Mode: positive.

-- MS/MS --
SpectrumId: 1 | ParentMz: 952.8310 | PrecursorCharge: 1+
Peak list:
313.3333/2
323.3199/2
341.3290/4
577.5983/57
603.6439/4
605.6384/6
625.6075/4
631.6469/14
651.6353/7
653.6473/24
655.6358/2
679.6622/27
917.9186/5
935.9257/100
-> Tentative composition C61H110NO6+. It comes off at 1688 s.

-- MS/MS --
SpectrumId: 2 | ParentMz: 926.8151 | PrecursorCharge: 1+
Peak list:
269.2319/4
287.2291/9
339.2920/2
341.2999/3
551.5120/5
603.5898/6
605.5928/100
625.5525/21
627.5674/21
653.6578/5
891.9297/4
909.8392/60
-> Composition C59H108NO6+; not identified further. A better scan would help confirm this. It comes off at 1691 s.

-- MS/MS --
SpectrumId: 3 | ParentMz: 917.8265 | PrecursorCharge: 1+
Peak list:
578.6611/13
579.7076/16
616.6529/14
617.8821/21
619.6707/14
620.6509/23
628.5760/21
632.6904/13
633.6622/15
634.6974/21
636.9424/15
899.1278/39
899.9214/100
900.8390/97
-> Tentative composition C57H109N2O6+. A better scan would help confirm this. Much of the strong signal is not assigned to this ion. It comes off at 1692 s.

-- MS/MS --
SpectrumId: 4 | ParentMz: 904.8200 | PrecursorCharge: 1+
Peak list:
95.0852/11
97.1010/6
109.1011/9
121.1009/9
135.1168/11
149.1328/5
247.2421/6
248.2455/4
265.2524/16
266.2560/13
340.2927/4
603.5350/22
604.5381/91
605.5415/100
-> Composition C57H108NO6+; not identified further. The selected precursor is its M+2 isotope peak. It comes off at 1692 s.

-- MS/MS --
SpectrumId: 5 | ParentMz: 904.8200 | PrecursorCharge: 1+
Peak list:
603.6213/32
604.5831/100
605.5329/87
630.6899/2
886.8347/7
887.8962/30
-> Tentative composition C57H108NO6+. The selected precursor is its M+2 isotope peak. It comes off at 1692 s.

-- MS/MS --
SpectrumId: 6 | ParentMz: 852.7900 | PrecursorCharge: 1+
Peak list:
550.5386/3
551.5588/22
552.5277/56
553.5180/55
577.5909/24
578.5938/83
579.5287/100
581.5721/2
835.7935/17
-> Tentative composition C53H104NO6+. The selected precursor is its M+2 isotope peak. It comes off at 1692 s.

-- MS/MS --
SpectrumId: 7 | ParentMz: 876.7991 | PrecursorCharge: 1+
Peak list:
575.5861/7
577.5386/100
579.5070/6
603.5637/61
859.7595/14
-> Composition C55H106NO6+; not identified further. A better scan would help confirm this. It comes off at 1697 s.

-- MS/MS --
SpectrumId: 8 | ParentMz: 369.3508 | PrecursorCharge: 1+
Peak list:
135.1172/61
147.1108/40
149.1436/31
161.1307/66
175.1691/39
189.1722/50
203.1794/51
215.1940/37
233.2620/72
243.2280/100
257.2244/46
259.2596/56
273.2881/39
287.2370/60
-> Composition C27H45+; not identified further. A better scan would help confirm this. Much of the strong signal is not assigned to this ion. It comes off at 1698 s.

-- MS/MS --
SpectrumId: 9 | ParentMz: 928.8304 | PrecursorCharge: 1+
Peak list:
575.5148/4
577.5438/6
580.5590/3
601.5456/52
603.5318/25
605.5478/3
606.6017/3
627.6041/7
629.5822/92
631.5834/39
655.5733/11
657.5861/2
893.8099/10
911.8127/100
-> Composition C59H110NO6+; not identified further. It comes off at 1698 s.

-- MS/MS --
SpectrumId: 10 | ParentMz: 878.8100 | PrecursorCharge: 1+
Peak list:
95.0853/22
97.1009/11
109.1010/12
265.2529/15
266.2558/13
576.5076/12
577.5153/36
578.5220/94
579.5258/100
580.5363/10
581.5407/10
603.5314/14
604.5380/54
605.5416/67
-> Tentative composition C55H106NO6+. The selected precursor is its M+2 isotope peak. It comes off at 1699 s.

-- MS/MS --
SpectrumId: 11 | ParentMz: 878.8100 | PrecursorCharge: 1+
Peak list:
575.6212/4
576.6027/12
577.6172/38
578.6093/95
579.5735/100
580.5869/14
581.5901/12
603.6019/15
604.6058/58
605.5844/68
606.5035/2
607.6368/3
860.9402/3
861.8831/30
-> Tentative composition C55H106NO6+. The selected precursor is its M+2 isotope peak. It comes off at 1699 s.

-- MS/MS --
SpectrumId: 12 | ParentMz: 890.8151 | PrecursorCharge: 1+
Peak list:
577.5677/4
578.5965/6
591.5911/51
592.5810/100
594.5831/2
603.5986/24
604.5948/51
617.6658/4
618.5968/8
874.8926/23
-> Composition C56H108NO6+; not identified further. A better scan would help confirm this. It comes off at 1704 s.

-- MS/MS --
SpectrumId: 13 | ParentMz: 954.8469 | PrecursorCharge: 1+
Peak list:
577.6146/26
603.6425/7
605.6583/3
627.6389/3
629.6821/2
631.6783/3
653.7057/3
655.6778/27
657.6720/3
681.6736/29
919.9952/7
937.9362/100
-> Tentative composition C61H112NO6+. Much of the strong signal is not assigned to this ion. It comes off at 1706 s.

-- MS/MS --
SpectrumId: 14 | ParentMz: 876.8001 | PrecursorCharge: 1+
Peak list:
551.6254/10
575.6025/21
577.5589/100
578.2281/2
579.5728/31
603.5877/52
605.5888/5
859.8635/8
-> Composition C55H106NO6+; not identified further. A better scan would help confirm this. It comes off at 1707 s.

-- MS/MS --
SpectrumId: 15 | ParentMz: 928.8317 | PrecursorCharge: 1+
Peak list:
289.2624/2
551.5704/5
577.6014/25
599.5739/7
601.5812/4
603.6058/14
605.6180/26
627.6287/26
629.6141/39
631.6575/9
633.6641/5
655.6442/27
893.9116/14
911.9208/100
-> Tentative composition C59H110NO6+. It comes off at 1708 s.

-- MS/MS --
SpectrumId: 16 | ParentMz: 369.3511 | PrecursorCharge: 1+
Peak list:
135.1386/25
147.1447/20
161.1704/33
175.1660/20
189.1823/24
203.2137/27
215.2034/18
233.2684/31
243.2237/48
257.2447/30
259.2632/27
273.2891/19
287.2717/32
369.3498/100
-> Tentative composition C27H45+. A better scan would help confirm this. Much of the strong signal is not assigned to this ion. It comes off at 1708 s.

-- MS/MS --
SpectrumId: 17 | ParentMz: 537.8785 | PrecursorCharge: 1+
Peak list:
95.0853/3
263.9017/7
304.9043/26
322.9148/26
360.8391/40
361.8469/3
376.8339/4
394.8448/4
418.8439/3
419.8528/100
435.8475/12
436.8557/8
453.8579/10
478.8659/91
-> Reads as inorganic or metal-containing ion. It comes off at 1708 s.

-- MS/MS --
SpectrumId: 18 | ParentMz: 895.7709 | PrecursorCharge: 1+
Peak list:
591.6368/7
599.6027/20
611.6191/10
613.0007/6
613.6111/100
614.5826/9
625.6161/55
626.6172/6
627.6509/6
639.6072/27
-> Ion C56H104NaO6+, likely [M+Na]+ of C56H104O6; structure open. Class: Glycerolipids. A better scan would help confirm this. It comes off at 1709 s.
Peaks:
613.6111: C39H81O4+

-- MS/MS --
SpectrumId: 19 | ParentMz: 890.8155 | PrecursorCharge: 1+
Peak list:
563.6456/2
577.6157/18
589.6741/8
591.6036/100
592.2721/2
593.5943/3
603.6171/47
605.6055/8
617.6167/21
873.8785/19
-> Composition C56H108NO6+; not identified further. A better scan would help confirm this. It comes off at 1712 s.

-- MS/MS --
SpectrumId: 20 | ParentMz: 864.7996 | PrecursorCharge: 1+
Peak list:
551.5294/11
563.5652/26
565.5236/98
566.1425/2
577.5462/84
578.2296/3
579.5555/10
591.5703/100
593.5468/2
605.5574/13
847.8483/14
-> Tentative composition C54H106NO6+. It comes off at 1712 s.

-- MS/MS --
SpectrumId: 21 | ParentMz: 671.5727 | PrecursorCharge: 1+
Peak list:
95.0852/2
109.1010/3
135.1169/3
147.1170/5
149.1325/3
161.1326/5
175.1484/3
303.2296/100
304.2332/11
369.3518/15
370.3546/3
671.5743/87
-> A weak lead: CE 18:2, C45H76O2, [M+Na]+. It comes off at 1712 s.
Peaks:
147.1170: C11H15+
161.1326: C12H17+
303.2296: C18H32NaO2+
369.3518: C27H45+
671.5743: C45H76NaO2+ (precursor)

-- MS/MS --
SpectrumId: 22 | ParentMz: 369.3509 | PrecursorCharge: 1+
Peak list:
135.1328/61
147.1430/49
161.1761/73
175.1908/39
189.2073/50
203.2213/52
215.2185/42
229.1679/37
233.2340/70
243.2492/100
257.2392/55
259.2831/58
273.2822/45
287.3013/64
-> Composition C27H45+; not identified further. A better scan would help confirm this. Much of the strong signal is not assigned to this ion. It comes off at 1716 s.

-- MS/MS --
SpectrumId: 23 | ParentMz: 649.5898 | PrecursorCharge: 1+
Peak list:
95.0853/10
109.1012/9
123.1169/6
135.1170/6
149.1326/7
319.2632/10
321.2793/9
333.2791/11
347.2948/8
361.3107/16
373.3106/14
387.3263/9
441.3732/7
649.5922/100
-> A weak lead: CE 18:2, C45H76O2, [M+H]+. It comes off at 1718 s.
Peaks:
95.0853: C7H11+
109.1012: C8H13+
123.1169: C9H15+
135.1170: C10H15+
149.1326: C11H17+
319.2632: C21H35O2+
321.2793: C21H37O2+
333.2791: C22H37O2+
347.2948: C23H39O2+
361.3107: C24H41O2+
373.3106: C25H41O2+
387.3263: C26H43O2+
441.3732: C30H49O2+
649.5922: C45H77O2+ (precursor)

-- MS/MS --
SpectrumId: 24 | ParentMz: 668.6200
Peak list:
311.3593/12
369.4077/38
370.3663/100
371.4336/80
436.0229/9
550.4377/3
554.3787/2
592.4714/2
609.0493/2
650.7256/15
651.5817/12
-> Tentative composition C41H82NO5+. A better scan would help confirm this. It comes off at 1722 s.
Peaks:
369.4077: C25H53O+
370.3663: C23H48NO2+

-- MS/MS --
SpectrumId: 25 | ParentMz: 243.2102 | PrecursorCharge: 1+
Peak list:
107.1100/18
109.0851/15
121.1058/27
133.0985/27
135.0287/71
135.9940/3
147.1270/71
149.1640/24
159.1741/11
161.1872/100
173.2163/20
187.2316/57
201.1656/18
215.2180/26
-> Composition C18H27+; not identified further. A better scan would help confirm this. Much of the strong signal is not assigned to this ion. It comes off at 1723 s.

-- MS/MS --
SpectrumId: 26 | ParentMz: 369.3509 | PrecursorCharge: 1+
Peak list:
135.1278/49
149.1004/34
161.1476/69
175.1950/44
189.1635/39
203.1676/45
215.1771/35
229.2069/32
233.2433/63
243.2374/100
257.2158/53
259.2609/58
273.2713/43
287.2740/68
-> Composition C27H45+; not identified further. A better scan would help confirm this. Much of the strong signal is not assigned to this ion. It comes off at 1724 s.

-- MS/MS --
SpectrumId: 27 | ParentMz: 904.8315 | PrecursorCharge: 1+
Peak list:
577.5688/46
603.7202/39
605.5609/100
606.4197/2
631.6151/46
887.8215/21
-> Tentative composition C57H110NO6+. It comes off at 1724 s.

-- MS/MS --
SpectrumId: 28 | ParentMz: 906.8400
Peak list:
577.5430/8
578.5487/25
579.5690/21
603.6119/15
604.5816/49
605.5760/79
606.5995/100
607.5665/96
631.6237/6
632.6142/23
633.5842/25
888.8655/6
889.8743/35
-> Tentative composition C57H110NO6+. The selected precursor is its M+2 isotope peak. It comes off at 1726 s.

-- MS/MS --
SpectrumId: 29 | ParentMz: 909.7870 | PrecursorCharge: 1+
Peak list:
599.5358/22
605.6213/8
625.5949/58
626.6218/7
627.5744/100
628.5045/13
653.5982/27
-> Composition C57H106NaO6+; not identified further. A better scan would help confirm this. It comes off at 1726 s.

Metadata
Organism or sample type: Homo sapiens
Mass spectrometer: LTQ Velos ETD
Sample: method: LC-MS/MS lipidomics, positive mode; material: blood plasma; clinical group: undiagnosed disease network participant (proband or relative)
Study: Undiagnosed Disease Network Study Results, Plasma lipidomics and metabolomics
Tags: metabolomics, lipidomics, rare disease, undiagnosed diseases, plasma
